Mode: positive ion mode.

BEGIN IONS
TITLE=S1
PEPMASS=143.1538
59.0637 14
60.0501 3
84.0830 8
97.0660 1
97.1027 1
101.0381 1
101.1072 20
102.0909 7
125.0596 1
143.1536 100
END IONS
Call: Best ion formula, uncertain: C8H19N2+. This ion alone may not settle the call. It comes off at 8 s.

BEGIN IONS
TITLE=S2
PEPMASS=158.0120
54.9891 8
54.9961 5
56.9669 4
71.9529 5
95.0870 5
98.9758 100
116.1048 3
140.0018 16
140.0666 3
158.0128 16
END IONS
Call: Reads as inorganic or metal-containing ion. Confidence 0.80. It comes off at 9 s.

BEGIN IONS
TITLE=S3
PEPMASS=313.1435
59.0650 6
91.0552 80 C7H7+
121.0280 4 C7H5O2+ (loss of C12H16O2)
149.0228 100 C8H5O3+ (loss of C11H16O)
170.1203 4
205.0854 40 C12H13O3+ (loss of C7H8O)
271.9378 4
296.1956 5
296.2242 9
313.1454 67 C19H21O4+ (precursor)
END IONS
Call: [M+H]+ of C19H20O4; probably Benzyl butyl phthalate, CCCCOC(=O)c1ccccc1C(=O)OCc1ccccc1 or a near isomer. Likely class: Benzene and substituted derivatives. Confidence 0.80. It comes off at 7 s.
Candidates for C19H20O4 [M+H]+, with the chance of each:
- 0.44 Benzyl butyl phthalate, CCCCOC(=O)c1ccccc1C(=O)OCc1ccccc1
- 0.56 not listed

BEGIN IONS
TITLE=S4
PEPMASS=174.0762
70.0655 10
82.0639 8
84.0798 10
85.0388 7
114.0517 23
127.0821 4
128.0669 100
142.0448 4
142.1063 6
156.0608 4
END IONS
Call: Best ion formula, uncertain: C7H12NO4+. This spectrum alone may not be enough to confirm it. It comes off at 21 s.

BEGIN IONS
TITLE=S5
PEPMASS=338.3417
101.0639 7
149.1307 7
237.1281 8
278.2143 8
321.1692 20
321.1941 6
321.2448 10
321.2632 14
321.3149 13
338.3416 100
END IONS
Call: Best ion formula, uncertain: C22H44NO+. This spectrum alone may not be enough to confirm it. It comes off at 10 s.

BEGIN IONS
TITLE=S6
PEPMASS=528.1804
128.0480 5
160.0364 26
174.0513 17 C5H8N3O4+
217.0544 3
263.1109 6
309.1160 41 C16H21O4S+
335.0961 4
353.1043 100 C17H21O6S+ (loss of C9H9N3O)
392.1130 5
510.1528 10
END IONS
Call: Likely formula C26H29N3O7S ([M+H]+, ion C26H30N3O7S+). This scan alone may not settle the call. Confidence 0.86. It comes off at 21 s.
Candidates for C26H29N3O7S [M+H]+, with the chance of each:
- 0.15 CC1(C)SC(C(NC(=O)Cc2ccccc2)C(=O)O)N(C(=O)CNC(=O)Cc2ccccc2)C1C(=O)O
- 0.85 not listed

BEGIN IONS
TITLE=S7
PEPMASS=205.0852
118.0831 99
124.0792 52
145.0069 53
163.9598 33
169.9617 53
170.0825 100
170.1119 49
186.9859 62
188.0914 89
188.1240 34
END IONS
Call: Best ion formula, uncertain: C12H13O3+. This spectrum alone may not be enough to confirm it. Some main peaks are unassigned, so the spectrum may be mixed. It comes off at 13 s.

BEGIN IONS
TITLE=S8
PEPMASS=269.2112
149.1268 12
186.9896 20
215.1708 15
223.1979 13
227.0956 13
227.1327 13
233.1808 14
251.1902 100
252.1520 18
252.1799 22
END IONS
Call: Best ion formula, uncertain: C16H29O3+. This scan alone may not settle the call. It comes off at 12 s.

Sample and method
Source: Homo sapiens
This injection: genotype: ACADM knockdown (shACADM6); strain: GSC 8-11; material: cultured cells
Study: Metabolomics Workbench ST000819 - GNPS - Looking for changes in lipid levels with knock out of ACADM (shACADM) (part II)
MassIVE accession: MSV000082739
